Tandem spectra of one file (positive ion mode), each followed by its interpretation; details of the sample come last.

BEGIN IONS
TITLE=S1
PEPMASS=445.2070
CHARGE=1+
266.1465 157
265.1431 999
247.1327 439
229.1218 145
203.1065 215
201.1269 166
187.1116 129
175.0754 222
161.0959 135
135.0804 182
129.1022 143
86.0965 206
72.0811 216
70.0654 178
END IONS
Losses from the precursor: C6H12O6 to 265.1431. Low-mass fragments fit 86.0965 C5H12N+, 72.0811 C4H10N+, 70.0654 C4H8N+. Possible markers: 86.0965 (leucine or isoleucine immonium), 70.0654 (proline immonium). Formula candidates: C22H29N4O6+, score 0.14. RT 1.6 min.

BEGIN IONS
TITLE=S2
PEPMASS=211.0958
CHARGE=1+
196.0728 146 C10H12O4+•
182.0450 53
180.0745 85
179.0703 596 C10H11O3+ (CH4O lost)
167.0702 102 C9H11O3+ (C2H4O lost)
164.0604 107
162.0552 58
152.0797 90
151.0755 999 C9H11O2+ (C2H4O2 lost)
148.0518 99
138.0184 71
136.0519 126 C8H8O2+•
121.0648 145 C8H9O+ (C3H6O3 lost)
95.0604 59
END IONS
Ion formula probably C11H15O4+. RT 1.6 min.

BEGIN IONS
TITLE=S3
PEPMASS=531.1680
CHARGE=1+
531.1675 999 precursor
484.1558 66 C21H25N4NaO8+•
208.0609 114 C10H10NO4+
177.1115 101
162.0547 119 C9H8NO2+
159.1017 232 C8H15O3+
129.1021 173 C6H13N2O+
110.0712 81 C5H8N3+
86.0965 191 C5H12N+
84.0808 87 C5H10N+
84.0446 98 C4H6NO+
72.0811 120 C4H10N+
70.0654 251 C4H8N+
57.0703 72 C4H9+
END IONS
C22H28N4NaO10+; most likely C22H28N4O10 as [M+Na]+. No structure assigned. Another ion of the same compound would help confirm this. RT 1.5 min.

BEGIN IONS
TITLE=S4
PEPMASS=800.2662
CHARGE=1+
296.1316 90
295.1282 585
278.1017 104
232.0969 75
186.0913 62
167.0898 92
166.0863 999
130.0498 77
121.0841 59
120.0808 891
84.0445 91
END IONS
Low-mass fragments fit 130.0498 C5H8NO3+, 120.0808 C8H10N+, 84.0445 C4H6NO+. Possible markers: 120.0808 (phenylalanine immonium). RT 1.5 min.

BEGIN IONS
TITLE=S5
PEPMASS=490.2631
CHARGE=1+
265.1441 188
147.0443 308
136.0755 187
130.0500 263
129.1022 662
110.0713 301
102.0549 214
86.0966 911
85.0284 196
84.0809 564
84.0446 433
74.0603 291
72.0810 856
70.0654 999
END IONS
Low-mass fragments fit 130.0500 C5H8NO3+, 102.0549 C4H8NO2+, 86.0966 C5H12N+, 85.0284 C4H5O2+, 84.0809 C5H10N+, 84.0446 C4H6NO+, 74.0603 C3H8NO+, 72.0810 C4H10N+, 70.0654 C4H8N+. Possible markers: 86.0966 (leucine or isoleucine immonium), 84.0809 (lysine or pipecolate immonium), 84.0446 (glutamate or glutamine fragment). RT 1.6 min.

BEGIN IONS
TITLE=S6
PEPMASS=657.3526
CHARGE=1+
657.3495 247 precursor
537.2924 41
275.1748 84 C16H23N2O2+
204.1021 229 C12H14NO2+
203.1178 94 C12H15N2O+
155.1180 54 C8H15N2O+
148.0474 78
147.0441 999 C9H7O2+
129.1386 169 C7H17N2+
112.1121 164 C7H14N+
100.0757 48 C5H10NO+
98.0964 60 C6H12N+
84.0809 46 C5H10N+
END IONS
Ion formula probably C34H49N4O9+. RT 1.6 min.
Candidates for C34H48N4O9 [M+H]+, with the chance of each: O=C1CC(c2ccc(O)cc2)NCCCNCCCCN(C(=O)C=Cc2ccc(OC3OC(CO)C(O)C(O)C3O)cc2)CCCN1 (in silico) (0.11); O=C1CC(c2ccc(OC3OC(CO)C(O)C(O)C3O)cc2)NCCCNCCCCN(C(=O)C=Cc2ccc(O)cc2)CCCN1 (in silico) (0.03); something else (0.86)

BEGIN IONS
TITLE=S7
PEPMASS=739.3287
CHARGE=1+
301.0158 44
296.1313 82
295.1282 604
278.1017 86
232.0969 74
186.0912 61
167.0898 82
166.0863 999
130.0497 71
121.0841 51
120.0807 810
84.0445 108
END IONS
Low-mass fragments fit 130.0497 C5H8NO3+, 120.0807 C8H10N+, 84.0445 C4H6NO+. Possible markers: 120.0807 (phenylalanine immonium). RT 1.5 min.

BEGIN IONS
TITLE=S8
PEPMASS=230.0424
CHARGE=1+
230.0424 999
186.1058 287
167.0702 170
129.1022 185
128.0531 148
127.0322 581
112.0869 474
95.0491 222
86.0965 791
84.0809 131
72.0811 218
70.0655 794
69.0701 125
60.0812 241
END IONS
Ion formula probably C10H9NNaO4+. Another ion of the same compound would help confirm this. Much of the strong signal is not assigned to this ion. RT 1.6 min.

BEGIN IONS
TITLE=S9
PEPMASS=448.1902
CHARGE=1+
448.1941 872 precursor
406.1720 172 C18H24N5O6+ (CH2N2 lost)
303.1267 75
302.1236 465 C14H16N5O3+ (C5H10N2O3 lost)
301.1405 160
260.1218 153
259.1187 999
129.1022 86 C6H13N2O+
110.0714 69 C5H8N3+
86.0965 228 C5H12N+
84.0809 79 C5H10N+
84.0445 79 C4H6NO+
72.0811 159 C4H10N+
70.0654 259 C4H8N+
END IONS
Ion formula probably C19H26N7O6+. RT 1.5 min.

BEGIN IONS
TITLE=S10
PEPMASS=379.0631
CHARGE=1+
379.0632 291 precursor
286.0930 82
249.0980 91
233.0268 999 C6H10NaO8+ (C9H6O2 lost)
221.1035 95
216.0880 178
215.0162 86 C6H8NaO7+ (C9H8O3 lost)
169.0261 271 C9H6NaO2+
147.0441 558 C9H7O2+
127.0390 142 C6H7O3+
101.0598 87 C5H9O2+
86.0965 83
85.0285 81 C4H5O2+
70.0655 71
END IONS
Tentatively Coumaroyl + C6H9O8, O=C(C=Cc1ccc(O)cc1)OC(C(=O)O)C(O)C(O)C(O)C(=O)O (C15H16O10, [M+Na]+). RT 1.6 min.
Candidates for C15H16O10 [M+Na]+, with the chance of each: Coumaroyl + C6H9O8, O=C(C=Cc1ccc(O)cc1)OC(C(=O)O)C(O)C(O)C(O)C(=O)O (0.68); O=C(C=Cc1ccc(O)cc1)OC(C(O)C(=O)O)C(O)C(O)C(=O)O (in silico) (0.03); something else (0.29)

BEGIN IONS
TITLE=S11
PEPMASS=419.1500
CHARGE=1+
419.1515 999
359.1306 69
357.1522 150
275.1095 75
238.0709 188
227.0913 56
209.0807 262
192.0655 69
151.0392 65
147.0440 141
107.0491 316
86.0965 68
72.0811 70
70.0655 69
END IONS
Losses from the precursor: C2H4O2 to 359.1306. Formula candidates: C20H21F2N4O4+, score 0.61. Top candidate: [M+H]+ of C20H20F2N4O4. If C20H21F2N4O4+: peaks explained: 359.1306 C18H17F2N4O2+, 357.1522 C19H19F2N4O+, 227.0913 C12H11N4O+, 209.0807 C11H13O4+, 147.0440 C9H7O2+, 107.0491 C7H7O+, 86.0965 C5H12N+, 72.0811 C4H10N+, 70.0655 C4H8N+. RT 1.5 min.

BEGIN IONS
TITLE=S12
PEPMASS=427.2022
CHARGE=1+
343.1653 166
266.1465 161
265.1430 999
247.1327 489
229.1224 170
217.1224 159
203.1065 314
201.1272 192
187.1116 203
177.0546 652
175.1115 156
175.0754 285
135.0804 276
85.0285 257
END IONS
Low-mass fragments fit 85.0285 C4H5O2+. RT 1.6 min.

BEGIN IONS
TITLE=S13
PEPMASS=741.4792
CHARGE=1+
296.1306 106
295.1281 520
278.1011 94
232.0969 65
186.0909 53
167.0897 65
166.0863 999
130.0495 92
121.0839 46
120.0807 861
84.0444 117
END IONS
Low-mass fragments fit 130.0495 C5H8NO3+, 120.0807 C8H10N+, 84.0444 C4H6NO+. Possible markers: 120.0807 (phenylalanine immonium). RT 1.4 min.

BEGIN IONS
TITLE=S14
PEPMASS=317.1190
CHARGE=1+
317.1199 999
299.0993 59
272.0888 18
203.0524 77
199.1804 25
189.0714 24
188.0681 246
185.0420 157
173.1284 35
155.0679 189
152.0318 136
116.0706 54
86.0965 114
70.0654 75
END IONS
Losses from the precursor: C6H10O5 to 155.0679. Low-mass fragments fit 116.0706 C5H10NO2+, 86.0965 C5H12N+, 70.0654 C4H8N+. Possible markers: 86.0965 (leucine or isoleucine immonium), 70.0654 (proline immonium). RT 1.5 min.

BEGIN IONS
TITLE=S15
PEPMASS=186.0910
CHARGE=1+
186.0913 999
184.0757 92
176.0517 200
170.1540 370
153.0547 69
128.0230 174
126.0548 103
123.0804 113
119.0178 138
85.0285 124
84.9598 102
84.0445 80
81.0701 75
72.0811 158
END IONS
Ion formula probably C12H12NO+. Possibly formed in the source. RT 1.5 min.

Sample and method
Sample origin: Mus musculus
Instrument: Q Exactive
Study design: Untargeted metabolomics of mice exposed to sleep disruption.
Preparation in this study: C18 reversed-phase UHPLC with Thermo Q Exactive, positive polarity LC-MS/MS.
Strain: C57BL/6N
Treatment: sleep disruption (group not specified)
Method: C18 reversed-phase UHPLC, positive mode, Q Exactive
Study: ONR MouseStudy
